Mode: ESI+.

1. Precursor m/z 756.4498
125.089 / 2
253.182 / 2
271.203 / 4
272.213 / 2
283.239 / 8 "C21H31+"
284.250 / 2
307.224 / 2
313.244 / 2
323.172 / 2
349.130 / 2
367.281 / 2
373.194 / 2
379.298 / 8 "C27H39O+"
380.296 / 3
385.305 / 2
391.242 / 2
397.312 / 100 "C27H41O2+"
398.312 / 42
399.312 / 3
415.318 / 27 "C27H43O3+"
416.308 / 8
438.374 / 3
443.331 / 2
468.347 / 2
473.275 / 2
524.454 / 2
577.394 / 2
754.494 / 4
Interpretation: [M+NH4]+ of C39H62O13; a weak lead is Melongoside F, CC1CCC2(OC1)OC1CC3C4CC=C5CC(OC6OC(CO)C(O)C(O)C6OC6OC(CO)C(O)C(O)C6O)CCC5(C)C4CCC3(C)C1C2C or something close to it. Likely class: Steroids and steroid derivatives. Estimated probability 0.51. Elutes at 1255 s.
Possible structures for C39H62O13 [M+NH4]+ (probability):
Melongoside F, CC1CCC2(OC1)OC1CC3C4CC=C5CC(OC6OC(CO)C(O)C(O)C6OC6OC(CO)C(O)C(O)C6O)CCC5(C)C4CCC3(C)C1C2C 28%
Funkioside C, CC1CCC2(OC1)OC1CC3C4CC=C5CC(OC6OC(CO)C(OC7OC(CO)C(O)C(O)C7O)C(O)C6O)CCC5(C)C4CCC3(C)C1C2C 25%
CC1CCC2(OC1)OC1CC3C4CC=C5CC(OC6OC(CO)C(O)C(OC7OC(CO)C(O)C(O)C7O)C6O)CCC5(C)C4CCC3(C)C1C2C 18%
something else 29%

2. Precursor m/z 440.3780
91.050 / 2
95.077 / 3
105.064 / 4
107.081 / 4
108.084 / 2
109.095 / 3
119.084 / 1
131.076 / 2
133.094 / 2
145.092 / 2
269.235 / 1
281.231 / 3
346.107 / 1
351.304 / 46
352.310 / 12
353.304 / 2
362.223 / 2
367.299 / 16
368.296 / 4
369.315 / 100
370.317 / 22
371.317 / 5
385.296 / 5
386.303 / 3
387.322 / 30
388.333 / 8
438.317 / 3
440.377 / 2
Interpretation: Tentative formulas, best first: C26H50NO4+, score 0.23. Elutes at 1259 s.

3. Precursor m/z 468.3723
91.046 / 3
93.061 / 2
95.081 / 4
101.059 / 2
105.066 / 4
107.080 / 5
109.097 / 4
117.068 / 2
261.098 / 2
280.253 / 2
283.243 / 2
287.209 / 3
349.280 / 2
377.292 / 2
379.290 / 3
380.321 / 2
395.296 / 35
396.297 / 14
397.310 / 100 "C27H41O2+"
398.316 / 30
399.306 / 6
413.301 / 19
414.316 / 6
415.320 / 49 "C27H43O3+"
416.321 / 11
451.295 / 2
453.209 / 1
466.369 / 6
Interpretation: [M+NH4]+ of C27H46O5; a weak lead is trihydroxycholestanoic acid, CC(CCCC(C)C1CCC2C3C(O)CC4CC(O)CCC4(C)C3CC(O)C12C)C(=O)O or something close to it. Likely class: Steroids and steroid derivatives. Estimated probability 0.59. Elutes at 1254 s.

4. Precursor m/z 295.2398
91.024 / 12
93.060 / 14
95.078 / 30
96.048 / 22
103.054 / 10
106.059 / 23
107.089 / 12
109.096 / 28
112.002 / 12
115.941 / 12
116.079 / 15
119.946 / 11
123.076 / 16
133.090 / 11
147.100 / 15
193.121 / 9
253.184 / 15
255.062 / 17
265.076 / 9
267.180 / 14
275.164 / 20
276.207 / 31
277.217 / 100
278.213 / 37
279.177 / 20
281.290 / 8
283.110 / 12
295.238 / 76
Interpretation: Precursor loses NH3 to 278.213. Elutes at 1256 s.

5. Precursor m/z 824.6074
107.081 / 1
109.098 / 1
295.225 / 2
323.274 / 13 "C24H35+"
324.272 / 7 "C23H34N+"
341.281 / 16 "C24H37O+"
342.292 / 6
355.261 / 1
374.283 / 1
377.193 / 2
381.317 / 2
394.220 / 1
399.185 / 1
415.308 / 1
416.313 / 100
417.029 / 1
417.318 / 55
418.326 / 9
434.324 / 54
435.328 / 24
435.499 / 1
436.330 / 8
824.609 / 1 "C50H82NO8+ precursor"
Interpretation: Best ion formula, uncertain: C50H82NO8+. Another ion of the same compound would help confirm this. Estimated probability 0.75. Elutes at 1239 s.

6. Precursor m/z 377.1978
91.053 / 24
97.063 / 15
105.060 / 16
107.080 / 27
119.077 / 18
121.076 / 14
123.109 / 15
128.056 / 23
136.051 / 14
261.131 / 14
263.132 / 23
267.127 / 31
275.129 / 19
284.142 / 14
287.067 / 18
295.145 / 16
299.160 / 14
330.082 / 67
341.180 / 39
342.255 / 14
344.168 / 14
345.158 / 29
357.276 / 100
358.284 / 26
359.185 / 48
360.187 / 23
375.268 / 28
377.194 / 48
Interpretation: Precursor loses H2O to 359.185. Fragments with one fitting formula: 107.080 C3H11N2O2+. Elutes at 1241 s.

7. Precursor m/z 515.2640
108.030 / 7 "C2H6NO4+"
125.072 / 7 "C6H9N2O+"
126.049 / 7
265.093 / 7
267.153 / 7
275.199 / 8
280.119 / 7
281.086 / 7
297.138 / 20
301.195 / 7
327.280 / 8
352.200 / 8
384.126 / 8
385.326 / 17
386.305 / 7
419.247 / 7
438.229 / 9
449.322 / 9
450.249 / 9
452.548 / 9
455.284 / 12
470.148 / 8
472.183 / 8
496.281 / 11
497.354 / 7
513.208 / 18
513.358 / 13
515.263 / 100 "C28H36N4NaO4+ precursor"
Interpretation: Best ion formula, uncertain: C28H36N4NaO4+. Another ion of the same compound would help confirm this. Estimated probability 0.90. Elutes at 1235 s.

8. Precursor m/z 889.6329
265.172 / 11 "C18H21N2+"
288.117 / 10
297.147 / 13
314.242 / 12
341.076 / 13
350.295 / 10
355.255 / 14 "C17H36N2NaO4+"
400.214 / 11
403.119 / 13
416.325 / 14
417.320 / 13
422.140 / 10
425.339 / 11
452.260 / 10
456.293 / 56
457.324 / 72
457.522 / 16
458.325 / 100
459.289 / 23
483.206 / 11
499.194 / 13
500.287 / 11
511.245 / 11
515.254 / 10
538.177 / 12
555.225 / 12
564.233 / 12
816.966 / 12
Interpretation: Likely Glycolithocholic acid, CC(CCC(=O)NCC(=O)O)C1CCC2C3CCC4CC(O)CCC4(C)C3CCC12C or a close isomer (C26H43NO4, [2M+Na]+). Likely class: Steroids and steroid derivatives. Another ion of the same compound would help confirm this. Estimated probability 0.86. Elutes at 1244 s.

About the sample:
The study covers: Salinispora, Pseudomonas stutzeri, Pseudomonas plecoglossicida, Bacillus velezensis
MS platform: micrOTOF-Q II
Preparation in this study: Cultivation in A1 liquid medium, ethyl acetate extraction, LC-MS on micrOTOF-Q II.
Sample: extract: ethyl acetate; material: culture extract; medium: A1 liquid medium
Data set: Dataset Creation from GNPS Molcular Networking - LOTE03
Keywords: Marine, Bacteria
Accession: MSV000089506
